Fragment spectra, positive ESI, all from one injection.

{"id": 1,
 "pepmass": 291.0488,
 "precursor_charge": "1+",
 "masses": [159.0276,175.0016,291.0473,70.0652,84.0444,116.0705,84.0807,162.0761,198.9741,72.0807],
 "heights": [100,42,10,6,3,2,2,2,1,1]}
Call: Tentatively Deoxyinosine, O=c1[nH]cnc2c1ncn2C1CC(O)C(CO)O1 (C10H12N4O4, [M+K]+). Another ion of the same compound would help confirm this. Confidence 0.61. RT = 0.5 min.
Peak assignments: 70.0652 C4H8N+; 291.0473 C10H12KN4O4+ (precursor)

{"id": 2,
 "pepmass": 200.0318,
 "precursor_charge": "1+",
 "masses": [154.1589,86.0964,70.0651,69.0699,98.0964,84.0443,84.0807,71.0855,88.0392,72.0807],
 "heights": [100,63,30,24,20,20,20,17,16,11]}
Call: The ion is C6H11KNO4+. Another ion of the same compound would help confirm this. RT = 0.5 min

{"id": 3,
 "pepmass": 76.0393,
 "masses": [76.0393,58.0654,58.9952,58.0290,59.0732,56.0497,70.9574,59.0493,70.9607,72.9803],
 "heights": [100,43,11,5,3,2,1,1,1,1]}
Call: Likely formula C2H5NO2 ([M+H]+, ion C2H6NO2+). RT = 0.5 min

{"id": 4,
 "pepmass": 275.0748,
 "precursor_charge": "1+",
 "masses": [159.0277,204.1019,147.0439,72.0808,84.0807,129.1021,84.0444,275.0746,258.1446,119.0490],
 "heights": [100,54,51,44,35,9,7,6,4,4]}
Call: Tentatively Deoxyinosine, O=c1[nH]cnc2c1ncn2C1CC(O)C(CO)O1 (C10H12N4O4, [M+Na]+). A better scan would help confirm this. Confidence 0.54. RT = 0.5 min.
Peak assignments: 72.0808 C4H10N+; 84.0444 C4H6NO+ loss of C6H6N3NaO3; 84.0807 C5H10N+ loss of C5H2N3NaO4; 159.0277 C5H4N4NaO+ loss of C5H8O3; 275.0746 C10H12N4NaO4+ (precursor)
Candidates for C10H12N4O4 [M+Na]+, with the chance of each: Deoxyinosine, O=c1[nH]cnc2c1ncn2C1CC(O)C(CO)O1: 0.54; none of these: 0.46

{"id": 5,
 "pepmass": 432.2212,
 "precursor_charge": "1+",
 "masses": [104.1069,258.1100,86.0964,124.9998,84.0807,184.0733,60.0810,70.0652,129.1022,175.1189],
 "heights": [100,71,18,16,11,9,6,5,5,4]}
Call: Small ions: 104.1069 C5H14NO+, 86.0964 C5H12N+, 84.0807 C5H10N+, 60.0810 C3H10N+. Possible markers: 104.1069 (choline). Formula: undetermined. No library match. RT = 0.5 min

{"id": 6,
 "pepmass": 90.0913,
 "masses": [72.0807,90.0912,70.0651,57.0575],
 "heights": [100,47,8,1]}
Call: Tentatively Dimethylethanolamine, CN(C)CCO or a related isomer (C4H11NO, [M+H]+). Class: Organonitrogen compounds. Confidence 0.52. RT = 0.5 min.
Peak assignments: 72.0807 C4H10N+ loss of H2O; 90.0912 C4H12NO+ (precursor)
Candidates for C4H11NO [M+H]+, with the chance of each: Dimethylethanolamine, CN(C)CCO: 0.45; none of these: 0.55

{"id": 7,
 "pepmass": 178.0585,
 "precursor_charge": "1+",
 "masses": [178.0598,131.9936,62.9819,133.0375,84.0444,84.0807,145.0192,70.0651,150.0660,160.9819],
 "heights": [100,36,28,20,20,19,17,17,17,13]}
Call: [M+Na]+ of C6H9N3O2: histidine, NC(Cc1c[nH]cn1)C(=O)O. RT = 0.5 min

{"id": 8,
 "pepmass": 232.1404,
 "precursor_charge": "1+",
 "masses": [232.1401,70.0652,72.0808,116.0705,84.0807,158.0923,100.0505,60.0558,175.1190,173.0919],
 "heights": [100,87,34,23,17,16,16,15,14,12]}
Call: Tentatively Gly-Arg, N=C(N)NCCCC(NC(=O)CN)C(=O)O or a related isomer (C8H17N5O3, [M+H]+). Class: Carboxylic acids and derivatives. Confidence 0.64. RT = 0.5 min.
Peak assignments: 70.0652 C4H8N+ loss of C4H10N4O3; 72.0808 C4H10N+ loss of C4H8N4O3; 84.0807 C5H10N+ loss of C3H8N4O3; 100.0505 C3H6N3O+ loss of C5H12N2O2; 116.0705 C5H10NO2+ loss of C3H8N4O; 158.0923 C6H12N3O2+ loss of C2H6N2O; 173.0919 C7H13N2O3+ loss of CH5N3; 175.1190 C6H15N4O2+ loss of C2H3NO; 232.1401 C8H18N5O3+ (precursor)
Candidates for C8H17N5O3 [M+H]+, with the chance of each: Gly-Arg, N=C(N)NCCCC(NC(=O)CN)C(=O)O: 0.64; Arginylglycine, N=C(N)NCCCC(N)C(=O)NCC(=O)O: 0.03; none of these: 0.33

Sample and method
Organism: Mus musculus
Instrument: Q Exactive
Study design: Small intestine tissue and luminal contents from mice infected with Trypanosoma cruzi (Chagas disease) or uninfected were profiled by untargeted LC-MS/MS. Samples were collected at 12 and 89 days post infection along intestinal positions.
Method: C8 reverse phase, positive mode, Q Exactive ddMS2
Treatment: Trypanosoma cruzi infection
Setting: jejunum
Material: small intestine tissue
Time: 12 days post infection
Distance from anus: 25 cm
Health: Chagas disease
Study: Mice GIMap Small-Intestine Positive
